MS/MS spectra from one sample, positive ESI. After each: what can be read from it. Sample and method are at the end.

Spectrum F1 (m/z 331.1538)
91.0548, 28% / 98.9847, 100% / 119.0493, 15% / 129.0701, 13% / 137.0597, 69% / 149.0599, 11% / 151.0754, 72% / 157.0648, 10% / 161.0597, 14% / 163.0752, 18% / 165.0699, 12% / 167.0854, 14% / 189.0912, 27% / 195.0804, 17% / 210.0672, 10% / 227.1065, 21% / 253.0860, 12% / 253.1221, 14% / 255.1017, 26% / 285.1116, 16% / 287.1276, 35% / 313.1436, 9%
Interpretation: Mass differences fit C2H6O to 285.1116. Likely formula C19H22O5 ([M+H]+, ion C19H23O5+). Confidence 0.86. Energy setting: 27.5.

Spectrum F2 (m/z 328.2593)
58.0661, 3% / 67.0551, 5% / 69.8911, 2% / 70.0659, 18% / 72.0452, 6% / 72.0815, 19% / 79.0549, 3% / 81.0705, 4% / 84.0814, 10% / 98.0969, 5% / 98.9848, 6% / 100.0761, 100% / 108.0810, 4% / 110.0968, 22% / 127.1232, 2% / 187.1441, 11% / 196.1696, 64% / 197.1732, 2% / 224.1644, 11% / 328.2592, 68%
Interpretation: By mass alone: 110.0968 C7H12N+, 100.0761 C5H10NO+, 84.0814 C5H10N+. Formula candidates: C17H34N3O3+, score 0.64. Top candidate: [M+H]+ of C17H33N3O3. Energy setting: 27.5.

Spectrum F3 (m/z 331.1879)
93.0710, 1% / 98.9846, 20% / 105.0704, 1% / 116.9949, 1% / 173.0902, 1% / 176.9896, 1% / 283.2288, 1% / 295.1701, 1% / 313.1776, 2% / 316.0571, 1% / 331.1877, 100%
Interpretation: Ion formula probably C18H28NaO4+. Confidence 0.78. Energy setting: 27.5.

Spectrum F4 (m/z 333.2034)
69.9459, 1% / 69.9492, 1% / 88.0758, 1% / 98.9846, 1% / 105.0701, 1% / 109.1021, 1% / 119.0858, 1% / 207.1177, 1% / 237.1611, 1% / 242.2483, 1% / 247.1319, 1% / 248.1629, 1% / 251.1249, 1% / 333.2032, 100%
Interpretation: Ion formula probably C18H30NaO4+. Energy setting: 27.5.

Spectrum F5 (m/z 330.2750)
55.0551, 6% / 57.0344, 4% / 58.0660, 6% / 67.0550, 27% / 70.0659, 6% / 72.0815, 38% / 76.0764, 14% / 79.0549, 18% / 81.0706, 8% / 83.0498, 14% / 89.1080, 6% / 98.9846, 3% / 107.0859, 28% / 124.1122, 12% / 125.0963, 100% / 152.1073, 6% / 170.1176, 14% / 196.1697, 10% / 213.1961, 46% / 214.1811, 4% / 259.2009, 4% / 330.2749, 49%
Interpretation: By mass alone: 125.0963 C8H13O+, 107.0859 C8H11+, 83.0498 C5H7O+. Energy setting: 27.5.

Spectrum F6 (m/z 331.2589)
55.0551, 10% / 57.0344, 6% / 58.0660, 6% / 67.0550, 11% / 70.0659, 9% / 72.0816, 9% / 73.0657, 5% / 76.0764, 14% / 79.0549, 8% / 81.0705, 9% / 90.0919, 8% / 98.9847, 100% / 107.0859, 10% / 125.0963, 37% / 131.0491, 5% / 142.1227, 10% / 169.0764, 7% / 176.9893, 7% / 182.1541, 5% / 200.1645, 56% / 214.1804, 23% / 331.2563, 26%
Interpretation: By mass alone: 142.1227 C8H16NO+, 125.0963 C8H13O+, 107.0859 C8H11+. Energy setting: 27.5.

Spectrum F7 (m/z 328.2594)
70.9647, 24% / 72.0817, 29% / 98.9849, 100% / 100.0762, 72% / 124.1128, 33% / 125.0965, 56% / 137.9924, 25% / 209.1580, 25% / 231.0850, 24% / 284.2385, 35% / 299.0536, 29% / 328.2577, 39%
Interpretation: By mass alone: 125.0965 C8H13O+, 124.1128 C8H14N+, 100.0762 C5H10NO+. Energy setting: 27.5.

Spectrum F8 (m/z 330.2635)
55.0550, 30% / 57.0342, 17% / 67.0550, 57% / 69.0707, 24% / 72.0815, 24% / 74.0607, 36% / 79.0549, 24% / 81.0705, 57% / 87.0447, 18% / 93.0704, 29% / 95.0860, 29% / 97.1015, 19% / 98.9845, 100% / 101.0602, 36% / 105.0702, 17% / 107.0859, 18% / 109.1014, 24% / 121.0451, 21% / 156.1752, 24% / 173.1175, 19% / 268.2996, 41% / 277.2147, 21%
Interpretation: Ion formula probably C18H36NO4+. The call may need more than this one scan. Confidence 0.65. Energy setting: 27.5.

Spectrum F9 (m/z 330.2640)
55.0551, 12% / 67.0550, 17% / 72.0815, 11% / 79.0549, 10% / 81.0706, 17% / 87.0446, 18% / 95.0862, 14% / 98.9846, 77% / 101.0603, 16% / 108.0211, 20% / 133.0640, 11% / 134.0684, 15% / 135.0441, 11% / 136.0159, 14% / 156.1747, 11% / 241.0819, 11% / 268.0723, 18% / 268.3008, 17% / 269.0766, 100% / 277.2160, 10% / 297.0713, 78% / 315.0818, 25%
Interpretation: Ion formula probably C18H36NO4+. Energy setting: 27.5.

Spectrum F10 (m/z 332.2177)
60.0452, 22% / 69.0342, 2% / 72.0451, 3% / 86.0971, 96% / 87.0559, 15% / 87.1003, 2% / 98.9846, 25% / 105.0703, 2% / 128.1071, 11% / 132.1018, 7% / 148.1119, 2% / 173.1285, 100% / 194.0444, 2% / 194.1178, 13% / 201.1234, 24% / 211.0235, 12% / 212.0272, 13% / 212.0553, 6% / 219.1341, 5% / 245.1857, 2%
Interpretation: Tentatively Ser-Ile-Leu, CCC(C)C(NC(=O)C(N)CO)C(=O)NC(CC(C)C)C(=O)O or a related isomer (C15H29N3O5, [M+H]+). Confidence 0.51. Energy setting: 27.5.
Candidates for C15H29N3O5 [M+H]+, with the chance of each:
  Ser-Ile-Ile, CCC(C)C(NC(=O)C(NC(=O)C(N)CO)C(C)CC)C(=O)O, p=16%
  Ser-Ile-Leu, CCC(C)C(NC(=O)C(N)CO)C(=O)NC(CC(C)C)C(=O)O, p=10%
  Ser-Leu-Leu, CC(C)CC(NC(=O)C(CC(C)C)NC(=O)C(N)CO)C(=O)O, p=4%
  Ser-Leu-Ile, CCC(C)C(NC(=O)C(CC(C)C)NC(=O)C(N)CO)C(=O)O, p=4%
  something else, p=66%

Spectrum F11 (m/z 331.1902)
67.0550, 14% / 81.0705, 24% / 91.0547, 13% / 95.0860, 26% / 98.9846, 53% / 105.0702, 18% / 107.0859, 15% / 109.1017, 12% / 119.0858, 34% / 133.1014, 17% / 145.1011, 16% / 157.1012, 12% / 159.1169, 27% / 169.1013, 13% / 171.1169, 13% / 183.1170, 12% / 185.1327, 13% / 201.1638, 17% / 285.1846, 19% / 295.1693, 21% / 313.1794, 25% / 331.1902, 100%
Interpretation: Mass differences fit H2O to 313.1794, 2 H2O to 295.1693, CH2O2 to 285.1846, C6H10O4 to 185.1327. Ion formula C20H27O4+; adduct and structure open. Confidence 0.99. Energy setting: 27.5.

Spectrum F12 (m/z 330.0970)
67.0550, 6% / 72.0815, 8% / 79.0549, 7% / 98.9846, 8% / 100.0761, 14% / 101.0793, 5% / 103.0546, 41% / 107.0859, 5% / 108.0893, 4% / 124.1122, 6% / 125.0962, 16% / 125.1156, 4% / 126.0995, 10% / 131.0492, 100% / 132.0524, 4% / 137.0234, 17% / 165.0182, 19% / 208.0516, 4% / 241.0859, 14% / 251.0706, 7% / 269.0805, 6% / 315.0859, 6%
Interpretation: Likely formula C17H15NO6 ([M+H]+, ion C17H16NO6+). Confidence 0.70. Energy setting: 27.5.

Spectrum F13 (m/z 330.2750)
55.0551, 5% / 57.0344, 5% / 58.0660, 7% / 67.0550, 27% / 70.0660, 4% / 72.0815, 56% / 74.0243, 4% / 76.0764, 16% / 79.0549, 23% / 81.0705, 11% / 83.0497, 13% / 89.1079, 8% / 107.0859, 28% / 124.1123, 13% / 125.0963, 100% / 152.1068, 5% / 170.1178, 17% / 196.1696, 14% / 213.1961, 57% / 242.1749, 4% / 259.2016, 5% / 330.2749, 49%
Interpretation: By mass alone: 125.0963 C8H13O+, 107.0859 C8H11+, 79.0549 C6H7+. Energy setting: 27.5.

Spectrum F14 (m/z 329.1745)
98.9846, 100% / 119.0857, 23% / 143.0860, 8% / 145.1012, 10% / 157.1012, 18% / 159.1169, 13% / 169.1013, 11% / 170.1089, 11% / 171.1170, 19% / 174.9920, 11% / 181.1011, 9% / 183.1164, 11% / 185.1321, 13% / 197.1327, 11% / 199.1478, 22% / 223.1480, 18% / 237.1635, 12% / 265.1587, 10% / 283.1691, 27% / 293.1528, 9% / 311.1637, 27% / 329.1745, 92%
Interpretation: Mass differences fit H2O to 311.1637, CH2O2 to 283.1691, C5H8O4 to 197.1327, C6H10O4 to 183.1164. Ion formula C20H25O4+; adduct and structure open. Confidence 1.00. Energy setting: 27.5.

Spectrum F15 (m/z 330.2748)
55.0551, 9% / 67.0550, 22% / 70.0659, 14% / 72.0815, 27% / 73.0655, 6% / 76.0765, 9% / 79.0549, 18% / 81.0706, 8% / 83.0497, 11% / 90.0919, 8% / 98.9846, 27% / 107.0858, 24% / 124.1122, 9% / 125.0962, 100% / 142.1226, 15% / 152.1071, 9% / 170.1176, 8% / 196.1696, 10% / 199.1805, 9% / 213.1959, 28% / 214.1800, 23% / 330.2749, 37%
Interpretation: By mass alone: 125.0962 C8H13O+, 107.0858 C8H11+, 79.0549 C6H7+. Formula candidates: C17H36N3O3+, score 0.32. Energy setting: 27.5.

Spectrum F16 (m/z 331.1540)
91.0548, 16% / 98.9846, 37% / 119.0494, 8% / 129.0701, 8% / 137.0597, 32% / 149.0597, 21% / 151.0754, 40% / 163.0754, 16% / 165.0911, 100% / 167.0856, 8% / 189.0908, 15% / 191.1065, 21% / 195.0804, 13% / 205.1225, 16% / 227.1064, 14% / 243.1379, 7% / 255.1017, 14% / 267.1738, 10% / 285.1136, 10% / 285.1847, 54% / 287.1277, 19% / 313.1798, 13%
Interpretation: Likely formula C19H22O5 ([M+H]+, ion C19H23O5+). Confidence 0.84. Energy setting: 27.5.

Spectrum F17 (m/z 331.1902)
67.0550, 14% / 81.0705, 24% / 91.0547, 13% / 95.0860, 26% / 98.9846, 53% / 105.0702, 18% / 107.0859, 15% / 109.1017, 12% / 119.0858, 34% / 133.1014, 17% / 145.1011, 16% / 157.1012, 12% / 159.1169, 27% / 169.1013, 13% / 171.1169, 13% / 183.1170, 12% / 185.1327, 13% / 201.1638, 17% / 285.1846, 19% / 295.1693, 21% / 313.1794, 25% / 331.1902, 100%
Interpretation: Mass differences fit H2O to 313.1794, 2 H2O to 295.1693, CH2O2 to 285.1846, C6H10O4 to 185.1327. Ion formula C20H27O4+; adduct and structure open. Confidence 0.99. Energy setting: 27.5.

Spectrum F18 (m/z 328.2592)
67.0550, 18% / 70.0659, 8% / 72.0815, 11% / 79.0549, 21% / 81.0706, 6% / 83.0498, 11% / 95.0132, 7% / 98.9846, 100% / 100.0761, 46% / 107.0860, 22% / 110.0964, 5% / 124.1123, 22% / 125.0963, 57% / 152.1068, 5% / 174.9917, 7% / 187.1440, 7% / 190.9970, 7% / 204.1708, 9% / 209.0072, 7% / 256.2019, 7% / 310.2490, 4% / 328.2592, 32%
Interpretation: Ion formula probably C17H34N3O3+. Confidence 0.65. Energy setting: 27.5.

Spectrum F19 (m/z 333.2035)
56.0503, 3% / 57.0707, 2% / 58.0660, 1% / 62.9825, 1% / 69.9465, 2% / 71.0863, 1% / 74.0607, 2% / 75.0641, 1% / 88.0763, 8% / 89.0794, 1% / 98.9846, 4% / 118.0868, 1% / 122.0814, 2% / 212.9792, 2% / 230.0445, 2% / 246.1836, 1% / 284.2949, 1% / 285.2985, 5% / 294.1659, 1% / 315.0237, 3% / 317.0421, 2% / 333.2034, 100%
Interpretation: By mass alone: 122.0814 C4H12NO3+, 88.0763 C4H10NO+, 74.0607 C3H8NO+. Energy setting: 27.5.

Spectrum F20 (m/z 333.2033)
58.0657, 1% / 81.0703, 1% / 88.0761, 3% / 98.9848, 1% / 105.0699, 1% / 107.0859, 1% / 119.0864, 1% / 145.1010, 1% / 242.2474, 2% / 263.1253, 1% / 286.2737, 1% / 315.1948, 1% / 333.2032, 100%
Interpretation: Ion formula probably C18H30NaO4+. The call may need more than this one scan. Energy setting: 27.5.

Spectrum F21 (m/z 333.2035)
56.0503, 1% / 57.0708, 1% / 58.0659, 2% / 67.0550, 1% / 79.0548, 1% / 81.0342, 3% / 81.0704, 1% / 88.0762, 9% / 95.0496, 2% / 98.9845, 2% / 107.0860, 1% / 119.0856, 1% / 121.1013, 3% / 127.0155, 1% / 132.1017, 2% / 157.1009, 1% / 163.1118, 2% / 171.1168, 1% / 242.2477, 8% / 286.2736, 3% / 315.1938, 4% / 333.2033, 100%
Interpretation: Mass differences fit H2O to 315.1938. Ion formula probably C18H30NaO4+. The call may need more than this one scan. Confidence 0.55. Energy setting: 27.5.

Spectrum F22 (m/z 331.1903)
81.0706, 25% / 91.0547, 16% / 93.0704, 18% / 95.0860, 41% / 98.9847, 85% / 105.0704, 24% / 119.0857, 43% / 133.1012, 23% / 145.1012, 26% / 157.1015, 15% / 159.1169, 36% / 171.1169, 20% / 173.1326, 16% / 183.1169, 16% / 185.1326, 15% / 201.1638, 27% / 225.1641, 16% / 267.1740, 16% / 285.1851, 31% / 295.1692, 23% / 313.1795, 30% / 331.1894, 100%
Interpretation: Mass differences fit H2O to 313.1795, 2 H2O to 295.1692, CH2O2 to 285.1851, CH2O2 + H2O to 267.1740. Ion formula C20H27O4+; adduct and structure open. Confidence 0.99. Energy setting: 27.5.

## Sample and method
Study organism: Scutellaria barbata
Instrument: Q Exactive
Title: Reference metabolome of Scutellaria barbata, several tissues, redundant spectra removed
